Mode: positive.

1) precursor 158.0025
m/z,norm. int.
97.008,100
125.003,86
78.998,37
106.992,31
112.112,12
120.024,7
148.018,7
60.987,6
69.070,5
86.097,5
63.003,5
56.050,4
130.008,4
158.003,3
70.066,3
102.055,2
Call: Unassigned. Eluted at 1415 s.

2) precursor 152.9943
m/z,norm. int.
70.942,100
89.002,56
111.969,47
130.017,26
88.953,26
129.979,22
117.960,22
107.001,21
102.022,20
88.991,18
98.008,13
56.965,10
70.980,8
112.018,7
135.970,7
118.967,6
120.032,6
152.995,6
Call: Likely inorganic or metal-containing ion. A better scan would help confirm this. Eluted at 1416 s.

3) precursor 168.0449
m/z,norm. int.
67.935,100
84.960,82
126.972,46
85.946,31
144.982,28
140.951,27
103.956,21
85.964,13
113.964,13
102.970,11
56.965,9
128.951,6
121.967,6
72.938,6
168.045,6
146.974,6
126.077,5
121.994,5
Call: Best ion formula, uncertain: C6H11NNaOS+. Some main peaks are unassigned, so the spectrum may be mixed. Eluted at 1416 s.

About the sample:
Source: Arabidopsis thaliana
Mass spectrometer: Q Exactive
Genotype: sulfotransferase 2a mutant
Extract: methanol-water (1:1)
Setting: far-red enriched light
Method: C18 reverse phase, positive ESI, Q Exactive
Treatment: wounding
Material: leaves
Time: 1 h after wounding
Dataset: Athaliana WT mutant 0-6h positive mode
